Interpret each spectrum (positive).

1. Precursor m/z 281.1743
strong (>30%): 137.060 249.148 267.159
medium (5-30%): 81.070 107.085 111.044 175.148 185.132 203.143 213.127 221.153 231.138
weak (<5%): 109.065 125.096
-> Likely formula C16H24O4 ([M+H]+, ion C16H25O4+). RT = 4.9 min.
Annotated peaks: 81.070 C6H9+ | 107.085 C8H11+ loss of C8H14O4 | 109.065 C7H9O+ loss of C9H16O3 | 111.044 C6H7O2+ loss of C10H18O2 | 125.096 C8H13O+ loss of C8H12O3 | 137.060 C8H9O2+ loss of C8H16O2 | 175.148 C13H19+ loss of C3H6O4 | 185.132 C14H17+ loss of C2H8O4 | 203.143 C14H19O+ loss of C2H6O3 | 213.127 C15H17O+ loss of CH8O3 | 221.153 C14H21O2+ loss of C2H4O2 | 231.138 C15H19O2+ loss of CH6O2 | 249.148 C15H21O3+ loss of CH4O | 267.159 C15H23O4+ loss of CH2

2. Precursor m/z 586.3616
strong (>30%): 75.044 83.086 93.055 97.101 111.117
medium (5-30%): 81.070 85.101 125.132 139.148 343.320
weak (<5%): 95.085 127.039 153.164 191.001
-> Low-mass fragments fit 139.148 C10H19+, 125.132 C9H17+, 111.117 C8H15+, 97.101 C7H13+, 93.055 C3H9O3+, 85.101 C6H13+, 83.086 C6H11+, 81.070 C6H9+, 75.044 C3H7O2+. RT = 5.0 min

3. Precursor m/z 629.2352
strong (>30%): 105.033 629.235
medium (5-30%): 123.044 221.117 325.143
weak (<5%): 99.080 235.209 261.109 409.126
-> Low-mass fragments fit 123.044 C7H7O2+, 99.080 C6H11O+. Ranked ion formulas (unconfirmed): C34H38NaO10+ (score 0.43, explains 93%). RT = 5.1 min

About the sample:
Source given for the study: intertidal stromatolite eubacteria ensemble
Instrument: Q Exactive
Study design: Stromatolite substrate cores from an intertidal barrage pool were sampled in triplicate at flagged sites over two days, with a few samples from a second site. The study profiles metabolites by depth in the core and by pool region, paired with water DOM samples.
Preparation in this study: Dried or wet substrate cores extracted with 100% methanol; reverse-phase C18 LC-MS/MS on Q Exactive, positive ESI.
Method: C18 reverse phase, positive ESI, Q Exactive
Material: stromatolite substrate core
Core depth: top
Extract: methanol (100%)
Project: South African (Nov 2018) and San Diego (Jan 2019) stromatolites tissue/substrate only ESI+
